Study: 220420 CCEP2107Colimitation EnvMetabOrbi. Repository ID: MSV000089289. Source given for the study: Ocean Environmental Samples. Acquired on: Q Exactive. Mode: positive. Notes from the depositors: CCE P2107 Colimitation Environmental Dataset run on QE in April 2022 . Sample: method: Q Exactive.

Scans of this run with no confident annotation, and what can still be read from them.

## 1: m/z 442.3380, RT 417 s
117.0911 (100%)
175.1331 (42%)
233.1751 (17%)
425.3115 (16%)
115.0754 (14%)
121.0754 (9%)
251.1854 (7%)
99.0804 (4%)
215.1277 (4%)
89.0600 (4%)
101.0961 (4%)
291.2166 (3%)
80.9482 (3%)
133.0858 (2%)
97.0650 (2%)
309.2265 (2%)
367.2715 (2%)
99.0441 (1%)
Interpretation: Likely PPG (7), CC(O)COC(C)COC(C)COC(C)COC(C)COC(C)COC(C)CO (C21H44O8, [M+NH4]+).
Candidates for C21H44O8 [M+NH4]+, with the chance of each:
- PPG (7), CC(O)COC(C)COC(C)COC(C)COC(C)COC(C)COC(C)CO 75%
- CC(O)COCC(C)OCC(C)OCC(C)OCC(C)OCC(C)OCC(C)O 4%
- not listed 21%
Assigned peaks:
- m/z 89.0600 C4H9O2+ (*COC(C)CO)
- m/z 99.0804 C6H11O+
- m/z 101.0961 C6H13O+
- m/z 115.0754 C6H11O2+
- m/z 117.0911 C6H13O2+
- m/z 175.1331 C9H19O3+
- m/z 215.1277 C11H19O4+
- m/z 233.1751 C12H25O4+
- m/z 251.1854 C12H27O5+
- m/z 425.3115 C21H45O8+

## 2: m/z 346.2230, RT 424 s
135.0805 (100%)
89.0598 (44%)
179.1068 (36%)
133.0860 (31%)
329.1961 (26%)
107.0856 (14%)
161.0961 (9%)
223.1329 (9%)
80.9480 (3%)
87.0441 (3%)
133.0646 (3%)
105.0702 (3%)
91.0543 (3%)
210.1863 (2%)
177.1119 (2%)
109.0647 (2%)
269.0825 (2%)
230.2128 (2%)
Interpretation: Tentatively Cc1ccc(OCCOCCOCCOCCOCCO)cc1 or a related isomer (C17H28O6, [M+NH4]+).
Candidates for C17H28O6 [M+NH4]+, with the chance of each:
- Cc1ccc(OCCOCCOCCOCCOCCO)cc1 33%
- Cc1cccc(OCCOCCOCCOCCOCCO)c1 (in silico) 4%
- Cc1ccccc1OCCOCCOCCOCCOCCO (in silico) 3%
- not listed 60%
Assigned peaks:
- m/z 89.0598 C4H9O2+
- m/z 107.0856 C8H11+
- m/z 133.0860 C6H13O3+
- m/z 135.0805 C9H11O+
- m/z 161.0961 C11H13O+
- m/z 179.1068 C11H15O2+
- m/z 329.1961 C17H29O6+

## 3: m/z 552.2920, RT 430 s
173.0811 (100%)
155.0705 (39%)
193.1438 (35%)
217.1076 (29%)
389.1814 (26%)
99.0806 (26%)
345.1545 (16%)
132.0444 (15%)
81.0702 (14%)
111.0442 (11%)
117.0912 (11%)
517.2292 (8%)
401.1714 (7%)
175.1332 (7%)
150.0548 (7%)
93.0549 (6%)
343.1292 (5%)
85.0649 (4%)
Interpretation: Best ion formula, uncertain: C27H42N3O9+. Another ion of the same compound would help confirm this.
Assigned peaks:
- m/z 81.0702 C6H9+
- m/z 85.0649 C5H9O+
- m/z 93.0549 C3H9O3+
- m/z 99.0806 C6H11O+
- m/z 111.0442 C6H7O2+
- m/z 117.0912 C6H13O2+
- m/z 132.0444 C8H6NO+
- m/z 150.0548 C8H8NO2+
- m/z 155.0705 C8H11O3+
- m/z 173.0811 C8H13O4+
- m/z 175.1332 C9H19O3+
- m/z 193.1438 C9H21O4+
- m/z 217.1076 C10H17O5+
- m/z 345.1545 C16H25O8+
- m/z 389.1814 C18H29O9+

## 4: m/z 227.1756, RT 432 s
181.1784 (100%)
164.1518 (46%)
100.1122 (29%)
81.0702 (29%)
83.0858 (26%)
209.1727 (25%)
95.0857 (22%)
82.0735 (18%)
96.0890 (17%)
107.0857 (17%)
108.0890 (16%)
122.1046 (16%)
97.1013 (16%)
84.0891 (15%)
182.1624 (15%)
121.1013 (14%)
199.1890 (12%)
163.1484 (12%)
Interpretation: By mass alone: 163.1484 C12H19+, 121.1013 C9H13+, 107.0857 C8H11+, 100.1122 C6H14N+, 97.1013 C7H13+, 95.0857 C7H11+, 83.0858 C6H11+, 81.0702 C6H9+. No confident formula. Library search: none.

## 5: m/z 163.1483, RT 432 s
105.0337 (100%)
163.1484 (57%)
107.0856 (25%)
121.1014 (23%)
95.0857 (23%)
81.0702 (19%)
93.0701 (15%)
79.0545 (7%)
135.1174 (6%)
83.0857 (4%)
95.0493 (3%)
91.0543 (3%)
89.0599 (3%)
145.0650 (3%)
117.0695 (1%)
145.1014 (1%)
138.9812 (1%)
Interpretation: Best ion formula, uncertain: C12H19+.
Assigned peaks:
- m/z 79.0545 C6H7+
- m/z 81.0702 C6H9+
- m/z 83.0857 C6H11+
- m/z 93.0701 C7H9+
- m/z 95.0857 C7H11+
- m/z 107.0856 C8H11+
- m/z 121.1014 C9H13+
- m/z 135.1174 C10H15+
- m/z 163.1484 C12H19+ (precursor)

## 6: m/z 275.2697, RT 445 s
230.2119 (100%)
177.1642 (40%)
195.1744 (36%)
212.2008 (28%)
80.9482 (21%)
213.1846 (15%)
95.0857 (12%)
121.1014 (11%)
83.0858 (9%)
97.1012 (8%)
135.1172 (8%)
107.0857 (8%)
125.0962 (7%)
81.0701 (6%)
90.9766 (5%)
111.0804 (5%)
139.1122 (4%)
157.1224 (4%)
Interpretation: Losses from the precursor: C2H7N to 230.2119. By mass alone: 97.1012 C7H13+, 83.0858 C6H11+. Ranked ion formulas (unconfirmed): C15H35N2O2+ (65% of fragment height). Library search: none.

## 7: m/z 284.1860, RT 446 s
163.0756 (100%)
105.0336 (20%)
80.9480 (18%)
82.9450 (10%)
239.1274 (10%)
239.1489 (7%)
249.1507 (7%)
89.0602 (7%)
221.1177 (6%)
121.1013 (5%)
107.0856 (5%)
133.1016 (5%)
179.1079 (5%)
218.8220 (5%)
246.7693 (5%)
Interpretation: Best ion formula, uncertain: C15H26NO4+. Some main peaks are unassigned, so the spectrum may be mixed.

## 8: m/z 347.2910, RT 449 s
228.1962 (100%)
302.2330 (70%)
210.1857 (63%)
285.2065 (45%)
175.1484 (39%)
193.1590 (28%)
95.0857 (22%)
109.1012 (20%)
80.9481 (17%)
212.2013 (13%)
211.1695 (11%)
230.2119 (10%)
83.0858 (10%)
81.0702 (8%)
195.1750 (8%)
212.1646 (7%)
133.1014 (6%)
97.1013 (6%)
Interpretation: Losses from the precursor: C2H7N to 302.2330. By mass alone: 133.1014 C10H13+, 109.1012 C8H13+, 97.1013 C7H13+, 95.0857 C7H11+, 83.0858 C6H11+, 81.0702 C6H9+. Ranked ion formulas (unconfirmed): C18H39N2O4+ (60% of fragment height). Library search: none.

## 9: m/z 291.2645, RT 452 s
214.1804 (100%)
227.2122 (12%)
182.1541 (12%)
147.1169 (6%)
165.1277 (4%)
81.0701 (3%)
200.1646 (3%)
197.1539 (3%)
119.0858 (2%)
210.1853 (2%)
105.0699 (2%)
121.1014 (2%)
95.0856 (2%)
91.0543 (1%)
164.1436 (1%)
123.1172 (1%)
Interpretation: Ranked ion formulas (unconfirmed): C15H35N2O3+ (73% of fragment height). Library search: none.

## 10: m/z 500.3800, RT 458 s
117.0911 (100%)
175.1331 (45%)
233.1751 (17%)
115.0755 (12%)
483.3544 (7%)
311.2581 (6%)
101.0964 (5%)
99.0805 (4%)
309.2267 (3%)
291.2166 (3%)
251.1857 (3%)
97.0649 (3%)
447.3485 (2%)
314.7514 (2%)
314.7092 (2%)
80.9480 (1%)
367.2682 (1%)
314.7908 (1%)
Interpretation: Likely PPG (8), CC(O)COC(C)COC(C)COC(C)COC(C)COC(C)COC(C)COC(C)CO (C24H50O9, [M+NH4]+).
Candidates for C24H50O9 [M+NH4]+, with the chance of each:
- PPG (8), CC(O)COC(C)COC(C)COC(C)COC(C)COC(C)COC(C)COC(C)CO 77%
- OCCCOCCCOCCCOCCCOCCCOCCCOCCCOCCCO 5%
- CC(O)COC(C)COC(C)COC(C)COCC(C)OCC(C)OCC(C)OCC(C)O 4%
- not listed 14%
Assigned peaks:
- m/z 101.0964 C6H13O+
- m/z 115.0755 C6H11O2+
- m/z 117.0911 C6H13O2+
- m/z 175.1331 C9H19O3+
- m/z 233.1751 C12H25O4+
- m/z 483.3544 C24H51O9+

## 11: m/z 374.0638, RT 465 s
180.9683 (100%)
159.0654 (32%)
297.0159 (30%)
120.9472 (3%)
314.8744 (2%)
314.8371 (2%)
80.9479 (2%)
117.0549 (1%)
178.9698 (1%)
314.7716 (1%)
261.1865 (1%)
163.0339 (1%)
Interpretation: Ranked ion formulas (unconfirmed): C14H17NO9P+ (73% of fragment height); C16H17KNO7+ (69% of fragment height). The first would be C14H16NO9P as [M+H]+. If C14H17NO9P+: fragments: 297.0159 C12H10O7P+, 159.0654 C7H11O4+. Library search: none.

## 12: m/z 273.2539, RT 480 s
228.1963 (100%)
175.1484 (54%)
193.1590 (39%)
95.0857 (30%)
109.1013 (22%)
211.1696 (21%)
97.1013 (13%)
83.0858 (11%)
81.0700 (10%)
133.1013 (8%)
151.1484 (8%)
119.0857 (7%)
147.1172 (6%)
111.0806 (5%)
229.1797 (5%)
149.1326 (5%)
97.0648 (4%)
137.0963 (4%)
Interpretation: Losses from the precursor: C2H7N to 228.1963. By mass alone: 151.1484 C11H19+, 109.1013 C8H13+, 97.1013 C7H13+, 95.0857 C7H11+, 83.0858 C6H11+, 81.0700 C6H9+. Ranked ion formulas (unconfirmed): C15H33N2O2+ (69% of fragment height). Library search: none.

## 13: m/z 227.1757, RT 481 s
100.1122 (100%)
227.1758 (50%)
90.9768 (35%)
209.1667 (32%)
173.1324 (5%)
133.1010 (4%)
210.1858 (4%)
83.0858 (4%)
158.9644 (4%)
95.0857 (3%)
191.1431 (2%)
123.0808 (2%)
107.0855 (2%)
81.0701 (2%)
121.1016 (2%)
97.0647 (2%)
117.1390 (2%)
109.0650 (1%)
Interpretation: Tentatively 1,8-diazacyclotetradecane-2,7-dione, O=C1CCCCC(=O)NCCCCCCN1 (C12H22N2O2, [M+H]+).
Candidates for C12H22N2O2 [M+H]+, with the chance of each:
- 1,8-diazacyclotetradecane-2,7-dione, O=C1CCCCC(=O)NCCCCCCN1 64%
- not listed 36%
Assigned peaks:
- m/z 83.0858 C6H11+
- m/z 100.1122 C6H14N+
- m/z 133.1010 C10H13+
- m/z 227.1758 C12H23N2O2+ (precursor)

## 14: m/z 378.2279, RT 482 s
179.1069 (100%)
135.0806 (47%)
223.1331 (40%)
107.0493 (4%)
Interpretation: Likely CC(C)(c1ccc(OCCO)cc1)c1ccc(OCCOCCO)cc1 (C21H28O5, [M+NH4]+). Likely class: Benzene and substituted derivatives.
Candidates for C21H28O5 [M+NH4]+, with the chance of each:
- CC(C)(c1ccc(OCCO)cc1)c1ccc(OCCOCCO)cc1 81%
- not listed 19%
Assigned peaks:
- m/z 135.0806 C9H11O+
- m/z 179.1069 C11H15O2+ (*C(C)(C)c1ccc(OCCO)cc1)
- m/z 223.1331 C13H19O3+ (*C(C)(C)c1ccc(OCCOCCO)cc1)

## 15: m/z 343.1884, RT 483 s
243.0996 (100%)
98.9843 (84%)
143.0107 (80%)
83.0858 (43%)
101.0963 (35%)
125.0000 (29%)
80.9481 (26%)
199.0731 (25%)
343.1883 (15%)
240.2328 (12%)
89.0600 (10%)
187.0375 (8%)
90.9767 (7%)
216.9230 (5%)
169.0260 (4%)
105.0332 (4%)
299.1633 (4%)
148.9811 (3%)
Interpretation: Tentatively bis(2-butoxyethyl) 2-hydroxyethyl phosphate, CCCCOCCOP(=O)(OCCO)OCCOCCCC (C14H31O7P, [M+H]+). Likely class: Organic phosphoric acids and derivatives.
Candidates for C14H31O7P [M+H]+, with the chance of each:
- bis(2-butoxyethyl) 2-hydroxyethyl phosphate, CCCCOCCOP(=O)(OCCO)OCCOCCCC 63%
- CCCCOCCOCCOP(=O)(O)OCCOCCCC (in silico) 5%
- not listed 32%
Assigned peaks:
- m/z 83.0858 C6H11+
- m/z 89.0600 C4H9O2+
- m/z 98.9843 H4O4P+
- m/z 101.0963 C6H13O+
- m/z 125.0000 C2H6O4P+
- m/z 143.0107 C2H8O5P+
- m/z 169.0260 C4H10O5P+
- m/z 187.0375 C4H12O6P+
- m/z 199.0731 C6H16O5P+
- m/z 243.0996 C8H20O6P+
- m/z 343.1883 C14H32O7P+ (precursor)

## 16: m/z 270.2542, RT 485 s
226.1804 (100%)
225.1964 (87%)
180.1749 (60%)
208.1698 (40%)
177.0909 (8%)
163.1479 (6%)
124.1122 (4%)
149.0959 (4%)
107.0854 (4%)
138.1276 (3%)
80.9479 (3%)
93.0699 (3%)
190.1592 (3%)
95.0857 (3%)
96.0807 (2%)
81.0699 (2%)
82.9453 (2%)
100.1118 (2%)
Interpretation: Losses from the precursor: C2H7N to 225.1964. No confident formula. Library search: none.

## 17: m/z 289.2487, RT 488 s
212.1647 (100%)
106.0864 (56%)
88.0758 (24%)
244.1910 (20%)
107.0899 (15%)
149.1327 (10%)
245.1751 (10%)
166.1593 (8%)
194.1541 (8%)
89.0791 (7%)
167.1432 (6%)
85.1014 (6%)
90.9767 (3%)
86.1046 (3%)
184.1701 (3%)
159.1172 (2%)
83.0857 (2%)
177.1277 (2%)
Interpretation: Best ion formula, uncertain: C15H33N2O3+. This scan alone may not settle the call.
Assigned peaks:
- m/z 85.1014 C6H13+
- m/z 88.0758 C4H10NO+
- m/z 106.0864 C4H12NO2+
- m/z 149.1327 C11H17+
- m/z 194.1541 C12H20NO+
- m/z 212.1647 C12H22NO2+
- m/z 244.1910 C13H26NO3+

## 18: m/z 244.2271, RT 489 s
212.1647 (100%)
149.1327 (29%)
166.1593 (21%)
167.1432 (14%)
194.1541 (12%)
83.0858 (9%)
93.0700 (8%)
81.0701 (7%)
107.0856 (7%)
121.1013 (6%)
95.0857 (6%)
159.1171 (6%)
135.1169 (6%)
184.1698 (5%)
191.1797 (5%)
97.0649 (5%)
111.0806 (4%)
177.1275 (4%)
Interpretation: Composition C14H30NO2+; not identified further. Some main peaks are unassigned, so the spectrum may be mixed.

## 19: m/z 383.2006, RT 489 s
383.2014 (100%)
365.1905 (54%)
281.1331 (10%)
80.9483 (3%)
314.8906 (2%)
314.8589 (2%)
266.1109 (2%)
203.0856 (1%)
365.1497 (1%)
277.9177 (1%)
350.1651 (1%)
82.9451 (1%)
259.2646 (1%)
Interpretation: Best ion formula, uncertain: C27H27O2+.
Assigned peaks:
- m/z 281.1331 C22H17+
- m/z 365.1905 C27H25O+
- m/z 383.2014 C27H27O2+ (precursor)

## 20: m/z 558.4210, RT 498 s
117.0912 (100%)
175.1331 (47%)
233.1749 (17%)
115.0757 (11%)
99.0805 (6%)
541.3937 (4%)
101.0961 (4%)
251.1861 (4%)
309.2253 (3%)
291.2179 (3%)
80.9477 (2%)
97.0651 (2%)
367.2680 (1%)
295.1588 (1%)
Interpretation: Tentatively PPG (9), CC(O)COC(C)COC(C)COC(C)COC(C)COC(C)COC(C)COC(C)COC(C)CO (C27H56O10, [M+NH4]+).
Candidates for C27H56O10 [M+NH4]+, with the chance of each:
- PPG (9), CC(O)COC(C)COC(C)COC(C)COC(C)COC(C)COC(C)COC(C)COC(C)CO 67%
- not listed 33%
Assigned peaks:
- m/z 99.0805 C6H11O+
- m/z 101.0961 C6H13O+
- m/z 115.0757 C6H11O2+
- m/z 117.0912 C6H13O2+
- m/z 175.1331 C9H19O3+
- m/z 233.1749 C12H25O4+
- m/z 541.3937 C27H57O10+

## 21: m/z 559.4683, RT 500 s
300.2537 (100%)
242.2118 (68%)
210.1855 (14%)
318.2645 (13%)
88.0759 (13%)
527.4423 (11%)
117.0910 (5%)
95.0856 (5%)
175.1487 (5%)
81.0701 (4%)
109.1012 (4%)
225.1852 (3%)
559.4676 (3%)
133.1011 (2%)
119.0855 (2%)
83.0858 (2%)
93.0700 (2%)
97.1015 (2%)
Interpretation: Best ion formula, uncertain: C31H63N2O6+.
Assigned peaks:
- m/z 88.0759 C4H10NO+
- m/z 95.0856 C7H11+
- m/z 117.0910 C6H13O2+
- m/z 175.1487 C13H19+
- m/z 210.1855 C13H24NO+
- m/z 242.2118 C14H28NO2+
- m/z 300.2537 C17H34NO3+
- m/z 318.2645 C17H36NO4+
- m/z 527.4423 C30H59N2O5+
- m/z 559.4676 C31H63N2O6+ (precursor)

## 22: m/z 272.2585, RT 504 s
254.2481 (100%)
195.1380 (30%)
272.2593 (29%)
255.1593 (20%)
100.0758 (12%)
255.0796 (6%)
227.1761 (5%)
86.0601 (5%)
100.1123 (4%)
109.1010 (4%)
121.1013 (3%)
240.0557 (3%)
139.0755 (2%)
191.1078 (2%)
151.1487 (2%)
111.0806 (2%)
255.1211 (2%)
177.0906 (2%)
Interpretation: Ion C16H34NO2+, likely [M+H]+ of C16H33NO2; structure open.
Candidates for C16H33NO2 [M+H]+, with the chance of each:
- CCCCCCCCCCCCN1CCOC(O)C1 (in silico) 11%
- not listed 89%
Assigned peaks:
- m/z 86.0601 C4H8NO+
- m/z 100.0758 C5H10NO+
- m/z 254.2481 C16H32NO+
- m/z 272.2593 C16H34NO2+ (precursor)

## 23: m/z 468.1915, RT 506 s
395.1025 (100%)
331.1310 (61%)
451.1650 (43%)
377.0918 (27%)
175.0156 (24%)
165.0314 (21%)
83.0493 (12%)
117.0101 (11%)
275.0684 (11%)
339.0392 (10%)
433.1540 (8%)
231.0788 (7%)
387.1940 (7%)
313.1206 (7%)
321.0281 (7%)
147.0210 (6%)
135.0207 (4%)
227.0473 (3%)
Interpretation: Losses from the precursor: NH3 to 451.1650. By mass alone: 83.0493 C5H7O+. No confident formula. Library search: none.

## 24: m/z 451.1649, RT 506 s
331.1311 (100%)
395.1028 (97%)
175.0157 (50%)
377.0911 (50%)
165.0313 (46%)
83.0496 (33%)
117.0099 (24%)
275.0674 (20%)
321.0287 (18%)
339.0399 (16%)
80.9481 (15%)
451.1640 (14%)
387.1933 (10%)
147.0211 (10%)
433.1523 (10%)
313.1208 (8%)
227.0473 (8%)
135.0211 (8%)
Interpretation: Losses from the precursor: C4H8 to 395.1028. By mass alone: 83.0496 C5H7O+. Ranked ion formulas (unconfirmed): C24H29NaO5P+ (90% of fragment height). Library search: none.

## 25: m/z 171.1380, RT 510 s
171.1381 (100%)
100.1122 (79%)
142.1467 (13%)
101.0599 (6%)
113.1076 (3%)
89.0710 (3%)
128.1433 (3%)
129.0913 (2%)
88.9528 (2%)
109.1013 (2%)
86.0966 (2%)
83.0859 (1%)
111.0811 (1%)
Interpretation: Ion C10H19O2+, likely [M+H]+ of C10H18O2; structure open.
